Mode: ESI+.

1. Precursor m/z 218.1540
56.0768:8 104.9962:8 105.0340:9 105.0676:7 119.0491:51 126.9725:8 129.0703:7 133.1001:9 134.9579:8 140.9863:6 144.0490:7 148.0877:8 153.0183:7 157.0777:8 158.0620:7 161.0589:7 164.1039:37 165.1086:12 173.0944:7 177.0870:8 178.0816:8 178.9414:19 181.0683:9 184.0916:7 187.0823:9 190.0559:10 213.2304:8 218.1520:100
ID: Best ion formula, uncertain: C14H20NO+. tR 3.6 min.

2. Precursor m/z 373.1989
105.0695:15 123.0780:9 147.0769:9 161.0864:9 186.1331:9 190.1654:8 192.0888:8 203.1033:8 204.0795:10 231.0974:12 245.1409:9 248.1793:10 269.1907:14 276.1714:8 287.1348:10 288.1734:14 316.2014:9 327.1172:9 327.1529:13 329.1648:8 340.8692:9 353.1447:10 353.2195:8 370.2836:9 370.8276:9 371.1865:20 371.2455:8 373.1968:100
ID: Best ion formula, uncertain: C20H30NaO5+. This scan alone may not settle the call. tR 3.8 min.

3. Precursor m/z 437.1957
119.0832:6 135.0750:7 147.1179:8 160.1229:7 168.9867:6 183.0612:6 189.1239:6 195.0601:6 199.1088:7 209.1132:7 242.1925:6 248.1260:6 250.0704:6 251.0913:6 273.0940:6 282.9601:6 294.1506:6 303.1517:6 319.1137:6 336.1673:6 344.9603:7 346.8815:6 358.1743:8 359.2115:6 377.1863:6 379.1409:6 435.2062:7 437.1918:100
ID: Best ion formula, uncertain: C24H30NaO6+. This ion alone may not settle the call. tR 3.7 min.

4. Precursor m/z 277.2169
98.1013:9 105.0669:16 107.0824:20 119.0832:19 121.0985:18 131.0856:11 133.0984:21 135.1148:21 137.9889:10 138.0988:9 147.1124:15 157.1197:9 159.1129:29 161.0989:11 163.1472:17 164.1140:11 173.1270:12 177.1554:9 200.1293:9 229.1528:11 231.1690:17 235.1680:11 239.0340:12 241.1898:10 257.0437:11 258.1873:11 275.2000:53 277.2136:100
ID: Best ion formula, uncertain: C18H29O2+. Much of the strong signal is not assigned to this ion. tR 4.3 min.

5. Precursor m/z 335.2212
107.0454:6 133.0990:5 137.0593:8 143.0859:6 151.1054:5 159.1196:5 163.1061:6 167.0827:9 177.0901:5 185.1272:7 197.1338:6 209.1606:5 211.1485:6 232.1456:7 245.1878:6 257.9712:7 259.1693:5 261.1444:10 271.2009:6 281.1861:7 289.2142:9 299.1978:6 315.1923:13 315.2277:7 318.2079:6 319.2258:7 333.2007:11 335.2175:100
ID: Best ion formula, uncertain: C20H31O4+. tR 3.9 min.

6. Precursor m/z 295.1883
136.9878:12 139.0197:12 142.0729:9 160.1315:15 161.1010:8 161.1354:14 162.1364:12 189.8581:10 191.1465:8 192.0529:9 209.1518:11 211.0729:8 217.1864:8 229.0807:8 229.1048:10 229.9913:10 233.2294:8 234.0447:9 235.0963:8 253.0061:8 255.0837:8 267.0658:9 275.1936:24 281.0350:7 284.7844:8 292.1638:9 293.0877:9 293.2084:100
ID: Best ion formula, uncertain: C17H27O4+. This scan alone may not settle the call. Much of the strong signal is not assigned to this ion. tR 4.3 min.

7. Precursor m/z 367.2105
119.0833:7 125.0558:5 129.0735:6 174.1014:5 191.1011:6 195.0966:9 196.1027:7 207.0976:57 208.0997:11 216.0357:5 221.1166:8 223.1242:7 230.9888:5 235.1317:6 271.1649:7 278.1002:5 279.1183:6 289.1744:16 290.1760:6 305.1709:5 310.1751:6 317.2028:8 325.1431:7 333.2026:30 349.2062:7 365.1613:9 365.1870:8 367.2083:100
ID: Composition C18H32NaO6+; not identified further. This scan alone may not settle the call. tR 3.6 min.

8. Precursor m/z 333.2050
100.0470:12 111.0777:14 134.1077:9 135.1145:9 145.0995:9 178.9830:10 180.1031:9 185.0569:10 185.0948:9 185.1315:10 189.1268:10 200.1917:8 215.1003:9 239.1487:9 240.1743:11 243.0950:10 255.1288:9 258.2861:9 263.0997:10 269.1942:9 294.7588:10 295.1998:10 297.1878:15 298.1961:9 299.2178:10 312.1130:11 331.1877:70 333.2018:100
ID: Best ion formula, uncertain: C20H29O4+. This scan alone may not settle the call. tR 3.3 min.

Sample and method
Species: Cyanobacteria
Mass spectrometer: maXis
Preparation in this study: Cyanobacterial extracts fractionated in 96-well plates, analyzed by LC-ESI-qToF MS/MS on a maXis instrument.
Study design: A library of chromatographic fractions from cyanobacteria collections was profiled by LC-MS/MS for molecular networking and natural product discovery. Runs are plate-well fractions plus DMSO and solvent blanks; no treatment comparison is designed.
Sample: method: LC-ESI-qToF MS/MS, maXis
Dataset: Cyanobacteria
